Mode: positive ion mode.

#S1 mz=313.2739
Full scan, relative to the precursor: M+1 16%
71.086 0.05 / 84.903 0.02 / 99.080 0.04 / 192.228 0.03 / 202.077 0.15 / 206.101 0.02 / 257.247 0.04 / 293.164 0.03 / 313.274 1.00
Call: Ion formula C19H37O3+; adduct and structure open. This scan alone may not settle the call. It comes off at 6.4 min. CE 23.

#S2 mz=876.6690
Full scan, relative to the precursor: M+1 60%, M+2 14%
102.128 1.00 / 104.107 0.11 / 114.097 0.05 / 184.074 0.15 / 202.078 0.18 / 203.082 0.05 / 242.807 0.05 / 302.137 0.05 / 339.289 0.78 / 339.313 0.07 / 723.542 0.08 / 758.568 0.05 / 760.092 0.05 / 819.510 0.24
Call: Unassigned. It comes off at 6.5 min. CE 23.

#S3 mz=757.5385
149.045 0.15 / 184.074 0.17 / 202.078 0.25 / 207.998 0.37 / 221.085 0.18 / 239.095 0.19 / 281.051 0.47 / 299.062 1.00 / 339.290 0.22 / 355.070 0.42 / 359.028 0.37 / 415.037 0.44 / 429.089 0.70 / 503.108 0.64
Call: Unassigned. The spectrum may be mixed. It comes off at 6.5 min. CE 23.

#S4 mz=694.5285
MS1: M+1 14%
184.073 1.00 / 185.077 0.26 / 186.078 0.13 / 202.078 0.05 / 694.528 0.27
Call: [M+H]+ of PC 29:0, C37H74NO8P. What was isolated is the M+2 isotope of that ion. (p = 0.92). It comes off at 6.6 min. CE 23.

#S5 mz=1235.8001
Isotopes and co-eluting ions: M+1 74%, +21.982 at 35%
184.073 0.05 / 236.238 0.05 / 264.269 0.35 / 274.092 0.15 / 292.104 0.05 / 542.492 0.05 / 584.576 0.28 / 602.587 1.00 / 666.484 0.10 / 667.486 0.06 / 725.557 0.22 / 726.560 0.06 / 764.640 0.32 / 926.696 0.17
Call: Ion formula C63H115N2O21+; adduct and structure open. Some main peaks are unassigned, so the spectrum may be mixed. It comes off at 6.7 min. CE 23.

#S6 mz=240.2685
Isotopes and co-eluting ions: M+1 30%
83.086 0.01 <C6H11+ (C10H23N lost)> / 97.101 0.01 <C7H13+ (C9H21N lost)> / 202.078 0.01 / 240.268 1.00 <precursor>
Call: Ion formula probably C16H34N+. (p = 0.85). It comes off at 6.5 min. CE 23.

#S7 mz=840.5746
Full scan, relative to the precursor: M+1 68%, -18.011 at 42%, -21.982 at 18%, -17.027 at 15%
184.073 1.00 <C5H15NO4P+> / 202.078 0.37 / 294.150 0.08 / 361.709 0.09 / 618.685 0.09 / 655.566 0.18 <C43H75O4+ (C3H8NO6P lost)> / 772.544 0.09 / 840.570 0.37 <precursor>
Call: Likely the lipid PS 40:4 (C46H82NO10P, [M+H]+). (p = 0.82). It comes off at 6.4 min. CE 23.

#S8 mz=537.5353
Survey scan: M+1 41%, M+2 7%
202.078 0.05 / 281.295 0.64 <C18H37N2+> / 282.279 0.47 <C18H36NO+> / 299.306 1.00 <C18H39N2O+> / 519.526 0.04 / 537.536 0.96 <precursor>
Call: [M+H]+ of C34H68N2O2; a weak lead is N-[2-(hexadecanoylamino)ethyl]hexadecanamide, CCCCCCCCCCCCCCCC(=O)NCCNC(=O)CCCCCCCCCCCCCCC or something close to it. Likely class: Fatty Acyls. (p = 0.51). It comes off at 6.7 min. CE 23.
Possible structures for C34H68N2O2 [M+H]+ (probability): N-[2-(hexadecanoylamino)ethyl]hexadecanamide, CCCCCCCCCCCCCCCC(=O)NCCNC(=O)CCCCCCCCCCCCCCC, p=0.28; 2-hexyl-N-[2-(2-hexyldecanoylamino)ethyl]decanamide, CCCCCCCCC(CCCCCC)C(=O)NCCNC(=O)C(CCCCCC)CCCCCCCC, p=0.03; other, p=0.69

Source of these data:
Organism or sample type: Homo sapiens
MS platform: Thermo Orbitrap Exploris 240
Strain: HFF-hTERT fibroblasts
Treatment: HCMV infection (TB40/E-GFP)
Material: cultured fibroblast cells
Time: 24 hours post infection
Study: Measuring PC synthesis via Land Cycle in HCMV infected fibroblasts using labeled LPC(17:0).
